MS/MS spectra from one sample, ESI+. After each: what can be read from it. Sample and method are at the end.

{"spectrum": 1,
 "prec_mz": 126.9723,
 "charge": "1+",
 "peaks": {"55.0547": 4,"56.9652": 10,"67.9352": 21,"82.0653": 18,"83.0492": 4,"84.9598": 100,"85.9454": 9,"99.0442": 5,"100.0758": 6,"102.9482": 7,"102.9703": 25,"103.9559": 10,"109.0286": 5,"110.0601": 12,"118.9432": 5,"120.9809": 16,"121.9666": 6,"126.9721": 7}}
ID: Reads as inorganic or metal-containing ion. Retention 8.3 min.

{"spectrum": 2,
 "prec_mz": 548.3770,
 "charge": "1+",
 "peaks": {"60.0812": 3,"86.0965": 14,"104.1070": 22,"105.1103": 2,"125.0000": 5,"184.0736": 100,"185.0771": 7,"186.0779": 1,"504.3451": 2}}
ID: By mass alone: 104.1070 C5H14NO+, 86.0965 C5H12N+. Possible markers: 104.1070 (choline). Retention 3.8 min.

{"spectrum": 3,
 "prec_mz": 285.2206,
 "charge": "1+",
 "peaks": {"129.0700": [30, "C10H9+ (C10H20O lost)"],"131.0858": [22, "C10H11+ (C10H18O lost)"],"141.0700": [9, "C11H9+ (C9H20O lost)"],"145.1014": [19, "C11H13+ (C9H16O lost)"],"157.1012": [17, "C12H13+ (C8H16O lost)"],"159.0804": [8, "C11H11O+ (C9H18 lost)"],"169.1013": [12, "C13H13+ (C7H16O lost)"],"171.1169": [13, "C13H15+ (C7H14O lost)"],"183.1171": [19, "C14H15+ (C6H14O lost)"],"187.1483": [9, "C14H19+ (C6H10O lost)"],"197.1328": [11, "C15H17+ (C5H12O lost)"],"201.1277": [12, "C14H17O+ (C6H12 lost)"],"201.1641": [14, "C15H21+ (C5H8O lost)"],"211.1484": [8, "C16H19+ (C4H10O lost)"],"241.1950": [10, "C18H25+ (C2H4O lost)"],"267.2103": [28, "C20H27+ (H2O lost)"],"268.2135": 8,"285.2207": [100, "C20H29O+ precursor"]}}
ID: Tentatively the lipid FA 20:5 (C20H30O2, [M+H-H2O]+). Retention 4.0 min.

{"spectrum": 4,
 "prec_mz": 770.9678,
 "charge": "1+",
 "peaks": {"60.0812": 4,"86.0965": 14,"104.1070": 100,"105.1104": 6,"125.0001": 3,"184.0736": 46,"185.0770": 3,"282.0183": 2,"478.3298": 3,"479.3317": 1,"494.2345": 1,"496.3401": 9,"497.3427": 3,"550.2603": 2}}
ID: By mass alone: 104.1070 C5H14NO+, 86.0965 C5H12N+. Possible markers: 104.1070 (choline). Retention 3.7 min.

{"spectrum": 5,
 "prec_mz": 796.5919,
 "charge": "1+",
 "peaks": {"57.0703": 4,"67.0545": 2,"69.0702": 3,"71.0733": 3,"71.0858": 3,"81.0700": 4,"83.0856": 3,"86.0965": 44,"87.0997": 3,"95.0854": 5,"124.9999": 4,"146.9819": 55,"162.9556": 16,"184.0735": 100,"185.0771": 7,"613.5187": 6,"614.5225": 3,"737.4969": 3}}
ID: By mass alone: 95.0854 C7H11+, 86.0965 C5H12N+. Retention 5.7 min.

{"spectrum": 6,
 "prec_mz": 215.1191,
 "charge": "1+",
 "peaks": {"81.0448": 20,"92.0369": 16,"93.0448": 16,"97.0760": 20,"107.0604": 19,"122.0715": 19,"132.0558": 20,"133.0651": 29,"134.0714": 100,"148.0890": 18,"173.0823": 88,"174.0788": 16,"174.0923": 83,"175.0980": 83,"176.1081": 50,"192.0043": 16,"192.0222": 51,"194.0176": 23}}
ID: By mass alone: 107.0604 C6H7N2+, 97.0760 C5H9N2+, 93.0448 C5H5N2+, 81.0448 C4H5N2+. Retention 7.6 min.

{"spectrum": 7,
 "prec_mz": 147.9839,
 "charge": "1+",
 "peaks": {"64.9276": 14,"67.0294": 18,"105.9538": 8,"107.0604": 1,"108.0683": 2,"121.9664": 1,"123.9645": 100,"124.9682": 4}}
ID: Reads as inorganic or metal-containing ion. Retention 4.3 min.

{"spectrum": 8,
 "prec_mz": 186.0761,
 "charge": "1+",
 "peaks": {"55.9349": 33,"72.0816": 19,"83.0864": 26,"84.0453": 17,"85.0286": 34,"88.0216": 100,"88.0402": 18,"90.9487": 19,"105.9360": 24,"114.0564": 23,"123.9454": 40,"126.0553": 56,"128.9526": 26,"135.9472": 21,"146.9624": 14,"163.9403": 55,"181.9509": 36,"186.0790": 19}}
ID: Composition C8H12NO4+; not identified further. Much of the strong signal is not assigned to this ion. Retention 3.3 min.

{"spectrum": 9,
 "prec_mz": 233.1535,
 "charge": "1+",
 "peaks": {"55.0550": [4, "C4H7+ (C11H14O2 lost)"],"81.0705": [4, "C6H9+ (C9H12O2 lost)"],"83.0857": [27, "C6H11+ (C9H10O2 lost)"],"88.0224": 12,"93.0708": [10, "C7H9+ (C8H12O2 lost)"],"95.0866": [11, "C7H11+ (C8H10O2 lost)"],"97.0652": 3,"105.0707": 3,"121.0649": [100, "C8H9O+ (C7H12O lost)"],"122.0696": 12,"135.0817": 10,"159.0819": 5,"179.1090": 9,"187.1501": 3,"193.9330": 8,"211.9437": 10,"215.1463": 26,"233.1533": [32, "C15H21O2+ precursor"]}}
ID: Best ion formula, uncertain: C15H21O2+. The call may need more than this one scan. Retention 2.9 min.

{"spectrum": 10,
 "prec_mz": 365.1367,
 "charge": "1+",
 "peaks": {"57.0708": [1, "C4H9+"],"62.9827": 3,"81.0708": [1, "C6H9+"],"91.0550": [1, "C7H7+"],"93.0707": [1, "C7H9+"],"95.0866": [1, "C7H11+"],"107.0863": [1, "C8H11+"],"109.1239": 1,"117.0713": 1,"145.1030": 1,"172.0491": [1, "C9H9NaO2+•"],"184.0754": 1,"243.0985": [4, "C13H16NaO3+ (C7H6O2 lost)"],"253.0845": 2,"347.1965": 4,"365.1361": [100, "C20H22NaO5+ precursor"]}}
ID: Best ion formula, uncertain: C20H22NaO5+. Retention 4.0 min.

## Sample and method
Sample origin: Mus musculus
Acquired on: Q-Exactive
Preparation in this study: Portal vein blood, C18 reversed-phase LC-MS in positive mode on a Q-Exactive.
Run details: genotype: LDLR knockout; time: 8 weeks; latitude and longitude as deposited: 32.84 N, 117.26 W; method: C18 reversed-phase, positive mode, Q-Exactive; material: portal vein blood; treatment: air (control); medium: high-fat diet
Study: Mouse Blood Metabolites
